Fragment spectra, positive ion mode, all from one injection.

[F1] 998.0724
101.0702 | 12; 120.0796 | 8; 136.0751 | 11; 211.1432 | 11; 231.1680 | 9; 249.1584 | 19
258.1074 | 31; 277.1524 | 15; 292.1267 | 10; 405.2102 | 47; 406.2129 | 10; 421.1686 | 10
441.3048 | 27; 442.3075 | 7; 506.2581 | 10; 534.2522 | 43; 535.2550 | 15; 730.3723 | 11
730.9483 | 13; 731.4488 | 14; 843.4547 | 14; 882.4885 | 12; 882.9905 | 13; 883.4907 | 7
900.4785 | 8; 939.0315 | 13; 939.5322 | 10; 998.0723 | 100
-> Fragments with one fitting formula: 101.0702 C4H9N2O+. No formula scored well. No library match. RT 5.0 min.

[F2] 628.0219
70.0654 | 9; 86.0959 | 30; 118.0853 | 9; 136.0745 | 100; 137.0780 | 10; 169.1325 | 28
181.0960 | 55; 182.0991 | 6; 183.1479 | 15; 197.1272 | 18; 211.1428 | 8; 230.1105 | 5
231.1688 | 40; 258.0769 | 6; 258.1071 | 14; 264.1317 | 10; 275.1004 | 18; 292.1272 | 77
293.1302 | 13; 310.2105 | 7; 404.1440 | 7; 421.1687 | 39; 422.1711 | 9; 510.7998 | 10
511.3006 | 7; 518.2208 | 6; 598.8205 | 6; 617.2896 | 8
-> Fragments with one fitting formula: 118.0853 C5H12NO2+, 86.0959 C5H12N+, 70.0654 C4H8N+. Commonly read as 86.0959 (leucine or isoleucine immonium), though other structures fit. No formula scored well. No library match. RT 4.8 min.

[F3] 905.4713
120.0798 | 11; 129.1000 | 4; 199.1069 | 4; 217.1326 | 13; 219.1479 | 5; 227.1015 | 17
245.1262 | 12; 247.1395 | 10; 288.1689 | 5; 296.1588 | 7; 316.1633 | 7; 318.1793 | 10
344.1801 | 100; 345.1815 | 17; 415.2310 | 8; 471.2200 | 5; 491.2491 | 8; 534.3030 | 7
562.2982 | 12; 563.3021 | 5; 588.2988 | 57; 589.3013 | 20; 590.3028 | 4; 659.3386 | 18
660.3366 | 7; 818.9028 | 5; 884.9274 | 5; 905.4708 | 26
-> [M+H]+ of C46H64N8O11; a weak lead is CC(NC(=O)C(NC(=O)C(N)Cc1ccccc1)C(C)C)C(=O)N1CCCC1C(=O)NC(Cc1ccccc1)C(=O)N1CCCC1C(=O)NC(CCC(=O)O)C(=O)NC(C(=O)O)C(C)C or something close to it. Likely class: Carboxylic acids and derivatives. RT 4.6 min.
Peaks: 120.0798 C8H10N+; 217.1326 C13H17N2O+; 219.1479 C13H19N2O+; 227.1015 C10H15N2O4+; 245.1262 C10H13N8+; 344.1801 C15H26N3O6+; 905.4708 precursor
Structure candidates for C46H64N8O11 [M+H]+, most likely first: CC(NC(=O)C(NC(=O)C(N)Cc1ccccc1)C(C)C)C(=O)N1CCCC1C(=O)NC(Cc1ccccc1)C(=O)N1CCCC1C(=O)NC(CCC(=O)O)C(=O)NC(C(=O)O)C(C)C: 65%; something else: 35%

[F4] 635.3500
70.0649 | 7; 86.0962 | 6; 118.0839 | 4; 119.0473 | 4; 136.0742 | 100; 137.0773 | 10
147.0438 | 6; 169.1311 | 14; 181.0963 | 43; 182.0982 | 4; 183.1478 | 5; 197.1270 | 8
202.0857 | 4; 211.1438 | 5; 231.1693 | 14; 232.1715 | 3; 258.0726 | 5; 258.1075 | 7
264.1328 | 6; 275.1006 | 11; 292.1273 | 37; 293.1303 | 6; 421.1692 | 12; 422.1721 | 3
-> Fragments with one fitting formula: 86.0962 C5H12N+, 70.0649 C4H8N+. No formula scored well. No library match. RT 4.9 min.

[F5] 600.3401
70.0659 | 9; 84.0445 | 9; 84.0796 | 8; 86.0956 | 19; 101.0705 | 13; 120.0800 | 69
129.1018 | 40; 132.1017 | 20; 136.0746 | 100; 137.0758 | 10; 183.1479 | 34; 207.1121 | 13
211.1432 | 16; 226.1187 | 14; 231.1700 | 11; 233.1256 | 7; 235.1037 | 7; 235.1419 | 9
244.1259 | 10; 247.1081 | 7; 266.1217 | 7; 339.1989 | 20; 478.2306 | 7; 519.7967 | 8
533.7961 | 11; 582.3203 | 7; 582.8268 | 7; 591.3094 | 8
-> Fragments with one fitting formula: 120.0800 C8H10N+, 101.0705 C4H9N2O+, 86.0956 C5H12N+, 84.0445 C4H6NO+, 70.0659 C4H8N+. Commonly read as 120.0800 (phenylalanine immonium), 86.0956 (leucine or isoleucine immonium), though other structures fit. No formula scored well. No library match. RT 4.6 min.

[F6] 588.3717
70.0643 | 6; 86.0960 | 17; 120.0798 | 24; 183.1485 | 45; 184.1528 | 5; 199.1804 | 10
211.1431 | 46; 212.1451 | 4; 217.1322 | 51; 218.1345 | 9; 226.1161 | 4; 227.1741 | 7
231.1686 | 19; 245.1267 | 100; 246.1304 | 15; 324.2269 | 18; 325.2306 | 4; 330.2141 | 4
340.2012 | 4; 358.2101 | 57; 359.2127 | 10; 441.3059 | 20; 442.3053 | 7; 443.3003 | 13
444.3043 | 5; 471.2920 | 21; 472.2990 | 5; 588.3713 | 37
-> [M+H]+ of C31H49N5O6; a weak lead is CCC(C)C(NC(=O)C1CCCN1C(=O)C(N)Cc1ccccc1)C(=O)NC(CC(C)C)C(=O)NC(C(=O)O)C(C)C or something close to it. RT 4.6 min.
Peaks: 70.0643 C4H8N+; 86.0960 C5H12N+; 120.0798 C8H10N+; 183.1485 C10H19N2O+; 199.1804 C11H23N2O+; 211.1431 C11H19N2O2+; 217.1322 C13H17N2O+; 227.1741 C12H23N2O2+; 324.2269 C17H30N3O3+; 358.2101 C20H28N3O3+; 441.3059 C22H41N4O5+; 442.3053 C26H40N3O3+; 443.3003 C25H39N4O3+; 588.3713 precursor
Structure candidates for C31H49N5O6 [M+H]+, most likely first: CCC(C)C(NC(=O)C(NC(=O)C1CCCN1C(=O)C(N)Cc1ccccc1)C(C)CC)C(=O)NC(C(=O)O)C(C)C: 15%; CCC(C)C(NC(=O)C1CCCN1C(=O)C(N)Cc1ccccc1)C(=O)NC(CC(C)C)C(=O)NC(C(=O)O)C(C)C: 4%; something else: 81%

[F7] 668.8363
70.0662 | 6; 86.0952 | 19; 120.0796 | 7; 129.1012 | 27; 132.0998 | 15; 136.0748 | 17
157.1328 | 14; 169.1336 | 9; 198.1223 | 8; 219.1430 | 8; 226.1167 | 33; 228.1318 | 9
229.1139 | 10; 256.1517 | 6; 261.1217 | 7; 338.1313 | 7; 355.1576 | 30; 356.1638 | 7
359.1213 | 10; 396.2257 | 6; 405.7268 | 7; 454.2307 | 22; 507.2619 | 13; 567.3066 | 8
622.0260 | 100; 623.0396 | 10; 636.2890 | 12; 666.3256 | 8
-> Fragments with one fitting formula: 169.1336 C9H17N2O+. No formula scored well. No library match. RT 4.5 min.

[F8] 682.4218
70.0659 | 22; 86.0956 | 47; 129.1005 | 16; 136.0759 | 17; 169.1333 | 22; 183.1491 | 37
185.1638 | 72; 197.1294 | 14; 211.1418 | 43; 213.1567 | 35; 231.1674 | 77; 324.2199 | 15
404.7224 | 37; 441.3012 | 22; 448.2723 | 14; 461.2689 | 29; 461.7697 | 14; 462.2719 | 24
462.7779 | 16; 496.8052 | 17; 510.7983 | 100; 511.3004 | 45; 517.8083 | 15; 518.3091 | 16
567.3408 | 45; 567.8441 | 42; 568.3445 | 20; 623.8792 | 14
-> Fragments with one fitting formula: 136.0759 C8H10NO+, 86.0956 C5H12N+, 70.0659 C4H8N+. Commonly read as 136.0759 (tyrosine immonium), 86.0956 (leucine or isoleucine immonium), 70.0659 (proline immonium), though other structures fit. No formula scored well. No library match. RT 4.8 min.

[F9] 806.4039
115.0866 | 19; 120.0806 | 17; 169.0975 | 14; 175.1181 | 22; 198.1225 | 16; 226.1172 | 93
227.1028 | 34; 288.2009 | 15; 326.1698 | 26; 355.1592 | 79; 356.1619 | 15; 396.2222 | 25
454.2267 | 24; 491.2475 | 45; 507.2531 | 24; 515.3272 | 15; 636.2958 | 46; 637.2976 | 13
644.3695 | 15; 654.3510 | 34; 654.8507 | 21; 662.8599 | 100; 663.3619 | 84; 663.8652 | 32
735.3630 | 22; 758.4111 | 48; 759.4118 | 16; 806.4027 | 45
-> Fragments with one fitting formula: 120.0806 C8H10N+, 115.0866 C5H11N2O+. Commonly read as 120.0806 (phenylalanine immonium), though other structures fit. No formula scored well. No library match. RT 4.5 min.

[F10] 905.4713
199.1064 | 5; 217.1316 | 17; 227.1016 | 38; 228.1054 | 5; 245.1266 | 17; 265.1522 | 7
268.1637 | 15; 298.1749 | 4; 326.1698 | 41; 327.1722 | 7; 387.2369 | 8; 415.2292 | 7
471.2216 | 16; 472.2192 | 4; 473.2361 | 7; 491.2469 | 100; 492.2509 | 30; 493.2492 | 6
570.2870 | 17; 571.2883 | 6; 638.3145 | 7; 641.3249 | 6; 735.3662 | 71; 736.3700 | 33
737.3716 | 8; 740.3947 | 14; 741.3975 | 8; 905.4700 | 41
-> [M+H]+ of C46H64N8O11; a weak lead is CC(NC(=O)C(NC(=O)C(N)Cc1ccccc1)C(C)C)C(=O)N1CCCC1C(=O)NC(Cc1ccccc1)C(=O)N1CCCC1C(=O)NC(CCC(=O)O)C(=O)NC(C(=O)O)C(C)C or something close to it. A better scan would help confirm this. RT 4.7 min.
Peaks: 199.1064 C9H15N2O3+; 227.1016 C10H15N2O4+; 265.1522 C10H17N8O+; 298.1749 C14H24N3O4+; 905.4700 precursor
Structure candidates for C46H64N8O11 [M+H]+, most likely first: CC(NC(=O)C(NC(=O)C(N)Cc1ccccc1)C(C)C)C(=O)N1CCCC1C(=O)NC(Cc1ccccc1)C(=O)N1CCCC1C(=O)NC(CCC(=O)O)C(=O)NC(C(=O)O)C(C)C: 56%; something else: 44%

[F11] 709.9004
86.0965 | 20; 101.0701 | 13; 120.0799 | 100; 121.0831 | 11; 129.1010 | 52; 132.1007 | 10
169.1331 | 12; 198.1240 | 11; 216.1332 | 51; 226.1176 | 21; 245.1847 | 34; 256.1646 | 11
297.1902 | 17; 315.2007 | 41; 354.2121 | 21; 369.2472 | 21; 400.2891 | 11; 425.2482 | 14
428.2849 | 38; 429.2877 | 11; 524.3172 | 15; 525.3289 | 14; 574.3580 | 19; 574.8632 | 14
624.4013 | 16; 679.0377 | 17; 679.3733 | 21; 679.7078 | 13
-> Fragments with one fitting formula: 120.0799 C8H10N+, 101.0701 C4H9N2O+, 86.0965 C5H12N+. Commonly read as 120.0799 (phenylalanine immonium), 86.0965 (leucine or isoleucine immonium), though other structures fit. No formula scored well. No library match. RT 4.5 min.

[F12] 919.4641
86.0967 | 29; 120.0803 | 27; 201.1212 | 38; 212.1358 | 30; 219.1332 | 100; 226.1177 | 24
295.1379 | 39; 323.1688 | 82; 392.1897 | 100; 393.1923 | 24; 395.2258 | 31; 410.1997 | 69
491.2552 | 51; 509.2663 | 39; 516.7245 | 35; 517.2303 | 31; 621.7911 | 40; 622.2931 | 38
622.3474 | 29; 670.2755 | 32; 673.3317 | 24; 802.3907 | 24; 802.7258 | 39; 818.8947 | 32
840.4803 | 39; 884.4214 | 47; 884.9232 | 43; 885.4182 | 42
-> Precursor loses H2O + NH3 to 884.4214. Fragments with one fitting formula: 120.0803 C8H10N+, 86.0967 C5H12N+. Commonly read as 120.0803 (phenylalanine immonium), 86.0967 (leucine or isoleucine immonium), though other structures fit. No formula scored well. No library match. RT 4.8 min.

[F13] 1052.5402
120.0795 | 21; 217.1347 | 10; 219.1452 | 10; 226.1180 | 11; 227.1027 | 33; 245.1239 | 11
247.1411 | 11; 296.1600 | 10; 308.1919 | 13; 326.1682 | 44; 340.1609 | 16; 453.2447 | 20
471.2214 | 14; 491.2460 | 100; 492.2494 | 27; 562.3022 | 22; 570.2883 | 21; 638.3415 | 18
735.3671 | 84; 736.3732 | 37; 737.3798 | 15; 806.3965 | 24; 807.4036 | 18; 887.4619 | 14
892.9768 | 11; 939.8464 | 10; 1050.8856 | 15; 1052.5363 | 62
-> [M+H]+ of C55H73N9O12; a weak lead is CC(NC(=O)C(NC(=O)C(N)Cc1ccccc1)C(C)C)C(=O)N1CCCC1C(=O)NC(Cc1ccccc1)C(=O)N1CCCC1C(=O)NC(CCC(=O)O)C(=O)NC(C(=O)NC(Cc1ccccc1)C(=O)O)C(C)C or something close to it. Likely class: Carboxylic acids and derivatives. RT 5.0 min.
Peaks: 219.1452 C8H19N4O3+; 226.1180 C10H16N3O3+; 1052.5363 precursor
Structure candidates for C55H73N9O12 [M+H]+, most likely first: CC(NC(=O)C(NC(=O)C(N)Cc1ccccc1)C(C)C)C(=O)N1CCCC1C(=O)NC(Cc1ccccc1)C(=O)N1CCCC1C(=O)NC(CCC(=O)O)C(=O)NC(C(=O)NC(Cc1ccccc1)C(=O)O)C(C)C: 63%; something else: 37%

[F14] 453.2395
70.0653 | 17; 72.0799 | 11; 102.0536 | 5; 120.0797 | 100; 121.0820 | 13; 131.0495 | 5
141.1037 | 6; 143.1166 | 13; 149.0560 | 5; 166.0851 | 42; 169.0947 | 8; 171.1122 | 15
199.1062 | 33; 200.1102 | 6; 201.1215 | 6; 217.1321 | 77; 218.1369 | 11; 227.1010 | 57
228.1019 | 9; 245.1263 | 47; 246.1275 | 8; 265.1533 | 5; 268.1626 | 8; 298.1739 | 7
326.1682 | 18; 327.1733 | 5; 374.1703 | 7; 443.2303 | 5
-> Fragments with one fitting formula: 120.0797 C8H10N+, 72.0799 C4H10N+, 70.0653 C4H8N+. Commonly read as 120.0797 (phenylalanine immonium), 70.0653 (proline immonium), though other structures fit. No formula scored well. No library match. RT 4.7 min.

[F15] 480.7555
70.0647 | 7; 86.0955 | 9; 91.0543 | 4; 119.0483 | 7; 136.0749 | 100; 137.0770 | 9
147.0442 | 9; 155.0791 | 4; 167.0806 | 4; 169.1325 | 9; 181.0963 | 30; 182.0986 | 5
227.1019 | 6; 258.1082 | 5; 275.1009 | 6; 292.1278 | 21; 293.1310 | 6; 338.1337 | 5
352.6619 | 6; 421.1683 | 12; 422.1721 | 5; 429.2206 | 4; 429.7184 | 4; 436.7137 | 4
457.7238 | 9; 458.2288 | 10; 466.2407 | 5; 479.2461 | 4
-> Fragments with one fitting formula: 86.0955 C5H12N+, 70.0647 C4H8N+. No formula scored well. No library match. RT 4.9 min.

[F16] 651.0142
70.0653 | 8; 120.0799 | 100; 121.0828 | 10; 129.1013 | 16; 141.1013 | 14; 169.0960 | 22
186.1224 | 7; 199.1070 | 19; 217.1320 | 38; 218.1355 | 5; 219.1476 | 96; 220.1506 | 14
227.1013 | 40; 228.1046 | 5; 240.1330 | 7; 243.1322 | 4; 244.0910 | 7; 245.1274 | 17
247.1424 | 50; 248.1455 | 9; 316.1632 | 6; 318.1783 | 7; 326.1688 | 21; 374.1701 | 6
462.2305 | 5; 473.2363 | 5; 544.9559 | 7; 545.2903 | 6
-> Fragments with one fitting formula: 120.0799 C8H10N+, 70.0653 C4H8N+. Commonly read as 120.0799 (phenylalanine immonium), though other structures fit. No formula scored well. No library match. RT 4.5 min.

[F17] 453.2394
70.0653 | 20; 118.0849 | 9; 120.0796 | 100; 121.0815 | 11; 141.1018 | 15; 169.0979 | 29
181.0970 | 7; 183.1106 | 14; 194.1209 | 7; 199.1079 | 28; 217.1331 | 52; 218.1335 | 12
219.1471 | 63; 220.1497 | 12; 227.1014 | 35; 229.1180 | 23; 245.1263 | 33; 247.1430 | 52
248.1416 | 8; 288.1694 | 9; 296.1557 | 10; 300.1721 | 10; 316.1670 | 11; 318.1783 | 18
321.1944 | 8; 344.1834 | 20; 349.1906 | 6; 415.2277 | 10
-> Fragments with one fitting formula: 70.0653 C4H8N+. Commonly read as 70.0653 (proline immonium), though other structures fit. No formula scored well. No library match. RT 4.6 min.

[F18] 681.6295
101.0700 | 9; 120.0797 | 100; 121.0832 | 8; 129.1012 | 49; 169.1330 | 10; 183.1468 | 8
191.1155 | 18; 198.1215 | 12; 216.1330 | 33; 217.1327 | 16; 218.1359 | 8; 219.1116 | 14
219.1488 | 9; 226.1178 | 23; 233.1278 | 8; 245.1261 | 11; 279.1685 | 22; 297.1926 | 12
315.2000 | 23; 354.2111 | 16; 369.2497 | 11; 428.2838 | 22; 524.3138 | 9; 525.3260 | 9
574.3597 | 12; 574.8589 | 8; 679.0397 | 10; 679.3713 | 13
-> Fragments with one fitting formula: 120.0797 C8H10N+, 101.0700 C4H9N2O+. Commonly read as 120.0797 (phenylalanine immonium), though other structures fit. No formula scored well. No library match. RT 4.4 min.

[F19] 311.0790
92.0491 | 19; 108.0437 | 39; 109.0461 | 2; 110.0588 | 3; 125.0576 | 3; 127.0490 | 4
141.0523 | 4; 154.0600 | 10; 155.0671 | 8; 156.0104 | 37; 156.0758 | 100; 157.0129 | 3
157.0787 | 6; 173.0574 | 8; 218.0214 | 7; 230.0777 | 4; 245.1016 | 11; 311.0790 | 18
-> Likely Sulfadimethoxine, COc1cc(NS(=O)(=O)c2ccc(N)cc2)nc(OC)n1 (C12H14N4O4S, [M+H]+). Likely class: Benzene and substituted derivatives. RT 4.4 min.
Peaks: 92.0491 C6H6N+ from *c1ccc(N)cc1; 108.0437 C6H6NO+; 127.0490 C5H7N2O2+; 154.0600 C6H8N3O2+ from *Nc1cc(OC)nc(OC)n1; 156.0104 C6H6NO2S+ from *S(=O)(=O)c1ccc(N)cc1; 156.0758 C6H10N3O2+ from *Nc1cc(OC)nc(OC)n1; 218.0214 C6H8N3O4S+ from *S(=O)(=O)Nc1cc(OC)nc(OC)n1; 245.1016 C12H13N4O2+ (loss of H2O2S); 311.0790 precursor
Structure candidates for C12H14N4O4S [M+H]+, most likely first: Sulfadimethoxine, COc1cc(NS(=O)(=O)c2ccc(N)cc2)nc(OC)n1: 79%; sulphamoprine, COc1cc(OC)nc(NS(=O)(=O)c2ccc(N)cc2)n1: 9%; Sulfadoxine, COc1ncnc(NS(=O)(=O)c2ccc(N)cc2)c1OC: 5%; something else: 7%

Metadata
Source given for the study: food metagenome
Mass spectrometer: maXis
Preparation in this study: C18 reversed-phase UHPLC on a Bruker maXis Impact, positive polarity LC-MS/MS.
Study design: A test dataset of diverse food samples (plant, meat, dairy, fish, processed foods) analysed by untargeted LC-MS/MS for a food ontology and metabolomics workshop. Each run is a different food item; no experimental intervention is designed.
Setting: food
Method: maXis Impact C18 RP-UHPLC positive mode
Material: cheese, brie
Dataset: GFOP CMI workshop test data
Keywords: CMI workshop
